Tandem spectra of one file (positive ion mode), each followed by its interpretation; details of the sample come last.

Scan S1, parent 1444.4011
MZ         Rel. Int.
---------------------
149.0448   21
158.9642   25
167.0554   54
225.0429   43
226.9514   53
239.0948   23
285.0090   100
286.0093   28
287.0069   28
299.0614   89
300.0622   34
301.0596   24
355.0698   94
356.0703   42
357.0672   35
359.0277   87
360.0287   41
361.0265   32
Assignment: Reads as siloxane background ion. tR 13.6 min.

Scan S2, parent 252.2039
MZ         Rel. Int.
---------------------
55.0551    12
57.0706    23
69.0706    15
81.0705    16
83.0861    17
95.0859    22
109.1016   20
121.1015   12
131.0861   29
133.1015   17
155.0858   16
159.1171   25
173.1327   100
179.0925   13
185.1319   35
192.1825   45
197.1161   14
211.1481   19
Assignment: [M+H]+ of C16H26O2; best candidate, uncertain: Sclareolide, CC1(C)CCCC2(C)C1CCC1(C)OC(=O)CC12. The selected precursor is its M+1 isotope peak. tR 15.0 min.

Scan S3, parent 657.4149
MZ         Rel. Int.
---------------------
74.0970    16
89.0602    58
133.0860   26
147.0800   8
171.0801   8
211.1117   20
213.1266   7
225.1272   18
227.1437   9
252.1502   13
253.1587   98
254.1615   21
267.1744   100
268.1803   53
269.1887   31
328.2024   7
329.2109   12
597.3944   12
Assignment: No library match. No confident formula. Mass differences fit C2H4O2 to 597.3944. Fragments with one fitting formula: 89.0602 C4H9O2+, 74.0970 C4H12N+. Possible markers: 89.0602 (polyethylene glycol unit). tR 12.2 min.

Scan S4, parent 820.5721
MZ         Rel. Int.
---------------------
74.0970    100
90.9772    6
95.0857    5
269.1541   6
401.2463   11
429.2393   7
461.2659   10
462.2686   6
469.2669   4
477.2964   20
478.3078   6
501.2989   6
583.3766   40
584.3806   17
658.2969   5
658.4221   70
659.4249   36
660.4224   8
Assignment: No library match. No confident formula. Fragments with one fitting formula: 95.0857 C7H11+, 74.0970 C4H12N+. tR 11.5 min.

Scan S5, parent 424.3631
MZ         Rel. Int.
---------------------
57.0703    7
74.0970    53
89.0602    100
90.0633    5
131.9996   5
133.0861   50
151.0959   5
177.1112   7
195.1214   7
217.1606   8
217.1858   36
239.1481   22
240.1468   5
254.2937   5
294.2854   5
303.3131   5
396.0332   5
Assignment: Ion formula C22H50NO6+; adduct and structure open. Class: Organooxygen compounds. This scan alone may not settle the call. tR 11.6 min.
Assigned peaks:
57.0703 C4H9+
151.0959 C6H15O4+

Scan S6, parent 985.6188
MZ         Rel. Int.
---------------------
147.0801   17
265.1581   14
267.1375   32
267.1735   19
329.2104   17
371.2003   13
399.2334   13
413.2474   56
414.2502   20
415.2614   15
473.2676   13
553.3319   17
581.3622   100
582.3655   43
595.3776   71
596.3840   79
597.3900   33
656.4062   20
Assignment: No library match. No confident formula. tR 12.3 min.

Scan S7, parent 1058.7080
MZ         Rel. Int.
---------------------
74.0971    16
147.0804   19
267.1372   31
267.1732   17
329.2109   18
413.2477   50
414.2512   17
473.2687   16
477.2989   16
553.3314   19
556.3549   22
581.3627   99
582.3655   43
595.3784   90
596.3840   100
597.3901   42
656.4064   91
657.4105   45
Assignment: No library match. No confident formula. Fragments with one fitting formula: 147.0804 C10H11O+. tR 12.3 min.

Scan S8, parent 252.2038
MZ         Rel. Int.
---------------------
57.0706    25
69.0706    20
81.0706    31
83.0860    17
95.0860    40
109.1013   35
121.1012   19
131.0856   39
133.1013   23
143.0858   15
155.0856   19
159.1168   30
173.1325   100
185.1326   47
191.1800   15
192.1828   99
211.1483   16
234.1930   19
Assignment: [M+H]+ of C16H26O2; best candidate, uncertain: Sclareolide, CC1(C)CCCC2(C)C1CCC1(C)OC(=O)CC12. The selected precursor is its M+1 isotope peak. tR 14.4 min.

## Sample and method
Source given for the study: environmental samples
MS platform: Q Exactive HF
Preparation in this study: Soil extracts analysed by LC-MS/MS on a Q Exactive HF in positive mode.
This injection: method: positive mode LC-MS/MS, Q Exactive HF; material: forest soil; setting: forest
Dataset: Tuebingen Forest Soil Meta-Metabolome
Repository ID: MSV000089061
